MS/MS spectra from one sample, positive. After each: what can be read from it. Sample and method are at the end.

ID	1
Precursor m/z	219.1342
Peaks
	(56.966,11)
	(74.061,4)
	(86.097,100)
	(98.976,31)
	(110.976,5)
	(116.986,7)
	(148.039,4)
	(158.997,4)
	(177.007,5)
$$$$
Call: C9H19N2O4+; most likely C9H18N2O4 as [M+H]+. No structure assigned. Class: Carboxylic acids and derivatives. (p = 0.80). Collision energy 27.5.
Peak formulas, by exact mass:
  86.097 C5H12N+

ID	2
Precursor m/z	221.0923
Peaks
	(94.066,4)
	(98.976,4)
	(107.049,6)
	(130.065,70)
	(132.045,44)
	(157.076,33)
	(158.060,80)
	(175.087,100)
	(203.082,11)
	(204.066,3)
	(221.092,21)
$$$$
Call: Tentatively Oxindolylalanine, NC(CC1C(=O)Nc2ccccc21)C(=O)O (C11H12N2O3, [M+H]+). Class: Indoles and derivatives. (p = 0.64). Collision energy 27.5.
Peak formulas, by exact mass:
  107.049 C7H7O+
  130.065 C9H8N+
  132.045 C8H6NO+
  157.076 C10H9N2+
  158.060 C10H8NO+
  175.087 C10H11N2O+
  203.082 C11H11N2O2+
  221.092 C11H13N2O3+ (precursor)
Candidates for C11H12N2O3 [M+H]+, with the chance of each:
  Oxindolylalanine, NC(CC1C(=O)Nc2ccccc21)C(=O)O (0.64)
  O=C(O)C1CC2c3ccccc3NOC2N1 (0.04)
  2-(3-amino-2-oxo-3,4-dihydro-1H-quinolin-4-yl)acetic acid, NC1C(=O)Nc2ccccc2C1CC(=O)O (0.04)
  O=C(O)C1CC2(O)c3ccccc3NC2N1 (0.03)
  not listed (0.25)

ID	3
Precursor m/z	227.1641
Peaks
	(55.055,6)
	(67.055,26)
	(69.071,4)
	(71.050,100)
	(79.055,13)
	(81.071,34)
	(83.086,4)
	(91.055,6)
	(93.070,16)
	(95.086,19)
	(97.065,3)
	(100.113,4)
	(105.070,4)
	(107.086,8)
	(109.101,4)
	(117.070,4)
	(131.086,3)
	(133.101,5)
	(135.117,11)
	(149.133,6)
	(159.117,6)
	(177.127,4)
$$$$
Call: A weak lead: FA 12:2;O methyl ester, C13H22O3, [M+H]+. (p = 0.59). Collision energy 27.5.
Peak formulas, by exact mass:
  55.055 C4H7+
  67.055 C5H7+
  71.050 C4H7O+
  79.055 C6H7+
  81.071 C6H9+
  83.086 C6H11+
  91.055 C7H7+
  93.070 C7H9+
  95.086 C7H11+
  107.086 C8H11+
  133.101 C10H13+
  135.117 C10H15+
  149.133 C11H17+
  159.117 C12H15+

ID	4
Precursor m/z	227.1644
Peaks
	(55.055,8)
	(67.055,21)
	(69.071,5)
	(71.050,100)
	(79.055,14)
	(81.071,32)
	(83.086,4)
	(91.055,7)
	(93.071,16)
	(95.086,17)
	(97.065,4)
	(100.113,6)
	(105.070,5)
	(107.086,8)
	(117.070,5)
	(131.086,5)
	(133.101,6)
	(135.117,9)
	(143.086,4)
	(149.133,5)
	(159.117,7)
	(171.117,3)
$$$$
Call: A weak lead: FA 12:2;O methyl ester, C13H22O3, [M+H]+. (p = 0.59). Collision energy 27.5.
Peak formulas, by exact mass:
  55.055 C4H7+
  67.055 C5H7+
  69.071 C5H9+
  71.050 C4H7O+
  79.055 C6H7+
  81.071 C6H9+
  83.086 C6H11+
  91.055 C7H7+
  93.071 C7H9+
  95.086 C7H11+
  97.065 C6H9O+
  105.070 C8H9+
  107.086 C8H11+
  117.070 C9H9+
  131.086 C10H11+
  133.101 C10H13+
  135.117 C10H15+
  143.086 C11H11+
  149.133 C11H17+
  159.117 C12H15+

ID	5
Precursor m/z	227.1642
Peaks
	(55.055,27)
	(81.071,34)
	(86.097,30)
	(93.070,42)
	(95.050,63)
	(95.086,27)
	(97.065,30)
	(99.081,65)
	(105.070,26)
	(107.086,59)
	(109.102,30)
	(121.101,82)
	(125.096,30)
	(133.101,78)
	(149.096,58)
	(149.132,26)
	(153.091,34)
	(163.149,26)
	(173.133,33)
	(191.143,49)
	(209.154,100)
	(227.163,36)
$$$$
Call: Mass differences fit H2O to 209.154, 2 H2O to 191.143, 3 H2O to 173.133, CH2O2 + H2O to 163.149. Low-mass fragments fit 163.149 C12H19+, 125.096 C8H13O+, 121.101 C9H13+, 109.102 C8H13+, 107.086 C8H11+, 99.081 C6H11O+, 97.065 C6H9O+, 95.086 C7H11+, 95.050 C6H7O+, 93.070 C7H9+, 81.071 C6H9+. Collision energy 27.5.

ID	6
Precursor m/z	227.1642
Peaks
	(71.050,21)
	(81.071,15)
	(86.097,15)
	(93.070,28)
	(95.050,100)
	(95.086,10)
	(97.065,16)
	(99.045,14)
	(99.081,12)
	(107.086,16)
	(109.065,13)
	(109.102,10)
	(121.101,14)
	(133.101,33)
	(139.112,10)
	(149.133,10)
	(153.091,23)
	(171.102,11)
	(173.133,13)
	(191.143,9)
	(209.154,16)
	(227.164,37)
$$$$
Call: Mass differences fit H2O to 209.154, 3 H2O to 173.133, C4H8 to 171.102. Low-mass fragments fit 171.102 C9H15O3+, 149.133 C11H17+, 139.112 C9H15O+, 121.101 C9H13+, 109.102 C8H13+, 109.065 C7H9O+, 107.086 C8H11+, 99.081 C6H11O+, 99.045 C5H7O2+, 97.065 C6H9O+, 95.086 C7H11+, 95.050 C6H7O+, 93.070 C7H9+, 81.071 C6H9+. Collision energy 27.5.

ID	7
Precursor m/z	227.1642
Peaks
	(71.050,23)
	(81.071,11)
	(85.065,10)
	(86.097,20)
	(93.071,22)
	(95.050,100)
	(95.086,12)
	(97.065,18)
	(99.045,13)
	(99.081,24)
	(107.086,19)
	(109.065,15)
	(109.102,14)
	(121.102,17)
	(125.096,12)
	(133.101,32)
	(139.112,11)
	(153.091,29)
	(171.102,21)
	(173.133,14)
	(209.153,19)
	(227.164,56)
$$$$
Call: Mass differences fit H2O to 209.153, 3 H2O to 173.133, C4H8 to 171.102. Low-mass fragments fit 171.102 C9H15O3+, 139.112 C9H15O+, 125.096 C8H13O+, 121.102 C9H13+, 109.102 C8H13+, 109.065 C7H9O+, 107.086 C8H11+, 99.081 C6H11O+, 99.045 C5H7O2+, 97.065 C6H9O+, 95.086 C7H11+, 95.050 C6H7O+, 93.071 C7H9+, 85.065 C5H9O+. Collision energy 27.5.

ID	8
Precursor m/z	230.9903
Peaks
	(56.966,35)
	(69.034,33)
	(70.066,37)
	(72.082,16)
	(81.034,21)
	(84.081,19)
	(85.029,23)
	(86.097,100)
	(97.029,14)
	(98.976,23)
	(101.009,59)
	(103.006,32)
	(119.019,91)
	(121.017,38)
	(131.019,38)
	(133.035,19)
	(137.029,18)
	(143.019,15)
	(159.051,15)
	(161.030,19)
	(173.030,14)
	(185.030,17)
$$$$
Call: Not annotated. Collision energy 27.5.

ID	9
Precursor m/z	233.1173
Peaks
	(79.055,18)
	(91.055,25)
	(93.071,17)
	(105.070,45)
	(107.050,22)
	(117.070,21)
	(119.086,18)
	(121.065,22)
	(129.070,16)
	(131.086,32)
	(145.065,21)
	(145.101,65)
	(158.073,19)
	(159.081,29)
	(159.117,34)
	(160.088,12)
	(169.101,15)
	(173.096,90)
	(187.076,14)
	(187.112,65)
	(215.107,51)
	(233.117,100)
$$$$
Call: Mass differences fit H2O to 215.107, CH2O2 to 187.112, C2H4O2 to 173.096, C2H2O3 to 159.117. Low-mass fragments fit 169.101 C13H13+, 159.117 C12H15+, 145.101 C11H13+, 131.086 C10H11+, 129.070 C10H9+, 121.065 C8H9O+, 119.086 C9H11+, 117.070 C9H9+, 107.050 C7H7O+, 105.070 C8H9+, 93.071 C7H9+, 91.055 C7H7+, 79.055 C6H7+. Possible markers: 91.055 (benzyl or tropylium). Collision energy 27.5.

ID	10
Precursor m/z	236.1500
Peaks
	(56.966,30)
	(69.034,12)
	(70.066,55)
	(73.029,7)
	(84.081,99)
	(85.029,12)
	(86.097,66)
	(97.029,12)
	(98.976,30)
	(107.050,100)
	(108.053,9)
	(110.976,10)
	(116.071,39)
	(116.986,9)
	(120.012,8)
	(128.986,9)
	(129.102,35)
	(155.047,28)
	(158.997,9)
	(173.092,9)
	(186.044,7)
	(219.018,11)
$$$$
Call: Candidate ion formulas, none certain: C10H22NO5+ 0.15. Low-mass fragments fit 129.102 C6H13N2O+, 116.071 C5H10NO2+, 86.097 C5H12N+, 84.081 C5H10N+. Possible markers: 86.097 (leucine or isoleucine immonium), 84.081 (lysine or pipecolate immonium). Collision energy 27.5.

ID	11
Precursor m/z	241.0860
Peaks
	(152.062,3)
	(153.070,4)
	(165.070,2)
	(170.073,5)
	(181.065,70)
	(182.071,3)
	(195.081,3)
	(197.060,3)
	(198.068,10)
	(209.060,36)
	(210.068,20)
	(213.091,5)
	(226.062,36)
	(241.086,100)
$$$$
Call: C15H13O3+; most likely C15H12O3 as [M+H]+. No structure assigned. (p = 0.83). Collision energy 27.5.
Peak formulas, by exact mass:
  153.070 C12H9+
  181.065 C13H9O+
  197.060 C13H9O2+
  198.068 C13H10O2+•
  209.060 C14H9O2+
  210.068 C14H10O2+•
  213.091 C14H13O2+
  226.062 C14H10O3+•
  241.086 C15H13O3+ (precursor)
Candidates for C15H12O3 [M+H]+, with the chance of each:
  Plicatol B, COc1cc(O)cc2ccc3cccc(O)c3c12 (0.16)
  flavanthrinin, COc1cc(O)cc2ccc3cc(O)ccc3c12 (0.03)
  not listed (0.81)

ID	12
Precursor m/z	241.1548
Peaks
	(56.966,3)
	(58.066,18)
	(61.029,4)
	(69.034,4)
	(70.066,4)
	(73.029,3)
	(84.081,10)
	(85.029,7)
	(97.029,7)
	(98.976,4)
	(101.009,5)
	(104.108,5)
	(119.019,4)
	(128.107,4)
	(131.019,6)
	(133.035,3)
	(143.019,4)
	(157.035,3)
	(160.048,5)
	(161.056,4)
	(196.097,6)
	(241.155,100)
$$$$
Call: Ion formula probably C12H21N2O3+. (p = 0.86). Collision energy 27.5.
Peak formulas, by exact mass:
  58.066 C3H8N+
  61.029 C2H5O2+
  69.034 C4H5O+
  70.066 C4H8N+
  73.029 C3H5O2+
  84.081 C5H10N+
  85.029 C4H5O2+
  97.029 C5H5O2+
  104.108 C5H14NO+
  128.107 C7H14NO+
  196.097 C10H14NO3+
  241.155 C12H21N2O3+ (precursor)

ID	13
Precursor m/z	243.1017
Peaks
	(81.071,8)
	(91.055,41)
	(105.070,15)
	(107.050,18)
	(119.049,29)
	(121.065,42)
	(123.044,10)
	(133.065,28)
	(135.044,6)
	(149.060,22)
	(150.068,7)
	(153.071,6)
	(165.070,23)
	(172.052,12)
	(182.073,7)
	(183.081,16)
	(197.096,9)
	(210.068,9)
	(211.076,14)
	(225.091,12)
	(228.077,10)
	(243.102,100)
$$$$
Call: [M+H]+ of C15H14O3; probably Pinostilbene, COc1cc(O)cc(C=Cc2ccc(O)cc2)c1 or a near isomer. Class: Stilbenes. (p = 0.77). Collision energy 27.5.
Peak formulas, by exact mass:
  81.071 C6H9+
  91.055 C7H7+
  105.070 C8H9+
  107.050 C7H7O+
  119.049 C8H7O+
  121.065 C8H9O+
  123.044 C7H7O2+
  133.065 C9H9O+
  135.044 C8H7O2+
  149.060 C9H9O2+
  150.068 C9H10O2+•
  153.071 C12H9+
  165.070 C13H9+
  172.052 C11H8O2+•
  182.073 C13H10O+•
  183.081 C13H11O+
  197.096 C14H13O+
  210.068 C14H10O2+•
  211.076 C14H11O2+
  225.091 C15H13O2+
  243.102 C15H15O3+ (precursor)
Candidates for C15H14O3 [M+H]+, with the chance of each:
  Pinostilbene, COc1cc(O)cc(C=Cc2ccc(O)cc2)c1 (0.36)
  3-[2-(2-hydroxyphenyl)ethenyl]-5-methoxyphenol, COc1cc(O)cc(C=Cc2ccccc2O)c1 (0.11)
  Desoxyrhapontigenin, COc1ccc(C=Cc2cc(O)cc(O)c2)cc1 (0.05)
  3-[(E)-2-(3-hydroxyphenyl)ethenyl]-5-methoxyphenol, COc1cc(O)cc(C=Cc2cccc(O)c2)c1 (0.03)
  not listed (0.45)

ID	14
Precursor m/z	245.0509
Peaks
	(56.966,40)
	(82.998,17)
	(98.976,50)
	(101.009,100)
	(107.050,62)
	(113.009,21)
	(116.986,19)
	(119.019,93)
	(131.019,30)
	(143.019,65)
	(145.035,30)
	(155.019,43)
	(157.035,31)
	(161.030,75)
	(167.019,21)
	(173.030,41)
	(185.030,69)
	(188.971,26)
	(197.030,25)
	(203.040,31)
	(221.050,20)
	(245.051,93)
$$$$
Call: Mass differences fit C2H2O to 203.040, C2H4O2 to 185.030, C5H8O4 to 113.009, C6H10O5 to 82.998. Collision energy 27.5.

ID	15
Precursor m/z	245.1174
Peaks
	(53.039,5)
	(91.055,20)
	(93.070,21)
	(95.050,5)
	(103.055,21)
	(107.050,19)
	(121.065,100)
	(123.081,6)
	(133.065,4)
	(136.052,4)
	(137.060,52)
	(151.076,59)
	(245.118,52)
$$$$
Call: Tentatively Batatasin IV, COc1cc(O)cc(CCc2ccccc2O)c1 (C15H16O3, [M+H]+). Class: Stilbenes. (p = 0.64). Collision energy 27.5.
Peak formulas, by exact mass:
  53.039 C4H5+
  91.055 C7H7+
  93.070 C7H9+
  95.050 C6H7O+
  103.055 C8H7+
  107.050 C7H7O+
  121.065 C8H9O+
  123.081 C8H11O+
  137.060 C8H9O2+
  151.076 C9H11O2+
  245.118 C15H17O3+ (precursor)
Candidates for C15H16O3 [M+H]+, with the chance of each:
  Batatasin IV, COc1cc(O)cc(CCc2ccccc2O)c1 (0.64)
  batatasin III, COc1cc(O)cc(CCc2cccc(O)c2)c1 (0.19)
  not listed (0.17)

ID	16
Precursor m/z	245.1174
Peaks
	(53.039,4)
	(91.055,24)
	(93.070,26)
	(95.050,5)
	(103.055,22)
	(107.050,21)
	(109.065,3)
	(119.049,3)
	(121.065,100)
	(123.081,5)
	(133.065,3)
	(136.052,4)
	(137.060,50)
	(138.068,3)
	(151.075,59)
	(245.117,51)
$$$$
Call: Tentatively Batatasin IV, COc1cc(O)cc(CCc2ccccc2O)c1 (C15H16O3, [M+H]+). Class: Stilbenes. (p = 0.64). Collision energy 27.5.
Peak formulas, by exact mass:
  53.039 C4H5+
  91.055 C7H7+
  93.070 C7H9+
  95.050 C6H7O+
  103.055 C8H7+
  107.050 C7H7O+
  121.065 C8H9O+
  123.081 C8H11O+
  137.060 C8H9O2+
  151.075 C9H11O2+
  245.117 C15H17O3+ (precursor)
Candidates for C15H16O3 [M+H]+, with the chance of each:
  Batatasin IV, COc1cc(O)cc(CCc2ccccc2O)c1 (0.64)
  batatasin III, COc1cc(O)cc(CCc2cccc(O)c2)c1 (0.19)
  not listed (0.17)

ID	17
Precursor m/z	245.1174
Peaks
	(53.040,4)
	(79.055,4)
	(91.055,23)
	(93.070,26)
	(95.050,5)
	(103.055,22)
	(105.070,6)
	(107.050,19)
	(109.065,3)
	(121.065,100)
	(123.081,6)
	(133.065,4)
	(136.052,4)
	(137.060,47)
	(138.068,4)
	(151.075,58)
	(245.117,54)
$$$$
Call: Tentatively Batatasin IV, COc1cc(O)cc(CCc2ccccc2O)c1 (C15H16O3, [M+H]+). Class: Stilbenes. (p = 0.64). Collision energy 27.5.
Peak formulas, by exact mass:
  79.055 C6H7+
  91.055 C7H7+
  93.070 C7H9+
  95.050 C6H7O+
  103.055 C8H7+
  105.070 C8H9+
  107.050 C7H7O+
  121.065 C8H9O+
  123.081 C8H11O+
  133.065 C9H9O+
  137.060 C8H9O2+
  151.075 C9H11O2+
  245.117 C15H17O3+ (precursor)
Candidates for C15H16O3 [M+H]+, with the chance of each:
  Batatasin IV, COc1cc(O)cc(CCc2ccccc2O)c1 (0.64)
  batatasin III, COc1cc(O)cc(CCc2cccc(O)c2)c1 (0.19)
  not listed (0.17)

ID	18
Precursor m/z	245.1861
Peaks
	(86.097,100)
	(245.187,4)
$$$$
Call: Tentatively H-Leu-Ile-OH, CCC(C)C(NC(=O)C(N)CC(C)C)C(=O)O or a related isomer (C12H24N2O3, [M+H]+). Class: Carboxylic acids and derivatives. (p = 0.52). Collision energy 27.5.
Peak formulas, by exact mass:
  86.097 C5H12N+
  245.187 C12H25N2O3+ (precursor)
Candidates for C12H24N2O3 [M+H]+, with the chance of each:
  Isoleucylisoleucine, CCC(C)C(N)C(=O)NC(C(=O)O)C(C)CC (0.06)
  Leucylleucine, CC(C)CC(N)C(=O)NC(CC(C)C)C(=O)O (0.05)
  H-Leu-Ile-OH, CCC(C)C(NC(=O)C(N)CC(C)C)C(=O)O (0.05)
  H-Ile-Leu-OH, CCC(C)C(N)C(=O)NC(CC(C)C)C(=O)O (0.04)
  not listed (0.80)

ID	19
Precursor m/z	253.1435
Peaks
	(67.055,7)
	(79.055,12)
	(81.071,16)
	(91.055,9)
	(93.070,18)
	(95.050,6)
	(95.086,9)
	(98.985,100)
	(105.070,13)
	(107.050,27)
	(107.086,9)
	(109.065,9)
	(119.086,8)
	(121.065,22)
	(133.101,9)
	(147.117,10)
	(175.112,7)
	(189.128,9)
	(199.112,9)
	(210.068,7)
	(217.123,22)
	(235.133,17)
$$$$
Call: Composition C14H21O4+; not identified further. (p = 1.00). Collision energy 27.5.
Peak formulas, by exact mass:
  67.055 C5H7+
  79.055 C6H7+
  81.071 C6H9+
  91.055 C7H7+
  93.070 C7H9+
  95.050 C6H7O+
  95.086 C7H11+
  105.070 C8H9+
  107.050 C7H7O+
  107.086 C8H11+
  109.065 C7H9O+
  119.086 C9H11+
  121.065 C8H9O+
  133.101 C10H13+
  147.117 C11H15+
  175.112 C12H15O+
  189.128 C13H17O+
  199.112 C14H15O+
  217.123 C14H17O2+
  235.133 C14H19O3+

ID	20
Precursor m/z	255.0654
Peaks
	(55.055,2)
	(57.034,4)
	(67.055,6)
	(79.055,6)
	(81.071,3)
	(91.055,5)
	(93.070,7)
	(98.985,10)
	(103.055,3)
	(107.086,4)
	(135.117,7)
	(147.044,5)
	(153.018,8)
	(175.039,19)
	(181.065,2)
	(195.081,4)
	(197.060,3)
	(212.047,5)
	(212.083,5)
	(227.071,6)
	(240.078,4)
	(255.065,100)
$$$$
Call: [M+H]+ of C15H10O4, probably Chrysin, O=c1cc(-c2ccccc2)oc2cc(O)cc(O)c12. (p = 0.78). Collision energy 27.5.
Peak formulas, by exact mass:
  57.034 C3H5O+
  91.055 C7H7+
  103.055 C8H7+
  147.044 C9H7O2+
  153.018 C7H5O4+
  175.039 C10H7O3+
  181.065 C13H9O+
  197.060 C13H9O2+
  212.047 C13H8O3+•
  227.071 C14H11O3+
  255.065 C15H11O4+ (precursor)
Candidates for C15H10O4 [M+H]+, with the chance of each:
  Chrysin, O=c1cc(-c2ccccc2)oc2cc(O)cc(O)c12 (0.78)
  5,7-dihydroxyisoflavone, O=c1c(-c2ccccc2)coc2cc(O)cc(O)c12 (0.03)
  not listed (0.19)

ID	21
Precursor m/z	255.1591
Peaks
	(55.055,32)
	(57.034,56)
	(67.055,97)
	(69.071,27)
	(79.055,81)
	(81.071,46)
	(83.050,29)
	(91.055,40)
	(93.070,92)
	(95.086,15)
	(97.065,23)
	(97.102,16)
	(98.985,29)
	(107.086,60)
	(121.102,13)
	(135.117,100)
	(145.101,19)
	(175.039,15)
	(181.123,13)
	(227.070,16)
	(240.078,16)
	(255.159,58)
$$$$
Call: C14H23O4+; most likely C14H22O4 as [M+H]+. No structure assigned. (p = 0.71). Collision energy 27.5.
Peak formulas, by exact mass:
  55.055 C4H7+
  57.034 C3H5O+
  67.055 C5H7+
  69.071 C5H9+
  79.055 C6H7+
  81.071 C6H9+
  83.050 C5H7O+
  91.055 C7H7+
  93.070 C7H9+
  95.086 C7H11+
  97.065 C6H9O+
  97.102 C7H13+
  107.086 C8H11+
  121.102 C9H13+
  135.117 C10H15+
  145.101 C11H13+
  181.123 C11H17O2+
  255.159 C14H23O4+ (precursor)

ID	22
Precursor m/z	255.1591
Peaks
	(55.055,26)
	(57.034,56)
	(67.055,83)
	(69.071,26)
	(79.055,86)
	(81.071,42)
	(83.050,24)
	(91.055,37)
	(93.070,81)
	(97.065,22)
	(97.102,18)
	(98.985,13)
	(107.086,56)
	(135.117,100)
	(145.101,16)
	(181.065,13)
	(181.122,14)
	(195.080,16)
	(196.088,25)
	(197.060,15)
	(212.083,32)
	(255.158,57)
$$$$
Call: C14H23O4+; most likely C14H22O4 as [M+H]+. No structure assigned. (p = 0.70). Collision energy 27.5.
Peak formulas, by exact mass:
  55.055 C4H7+
  57.034 C3H5O+
  67.055 C5H7+
  69.071 C5H9+
  79.055 C6H7+
  81.071 C6H9+
  83.050 C5H7O+
  91.055 C7H7+
  93.070 C7H9+
  97.065 C6H9O+
  97.102 C7H13+
  107.086 C8H11+
  135.117 C10H15+
  145.101 C11H13+
  181.122 C11H17O2+
  255.158 C14H23O4+ (precursor)

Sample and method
Species named by the depositors: Bletilla striata
Acquired on: Q Exactive
Title: Reference metabolome of Bletilla striata, several tissues, redundant spectra removed
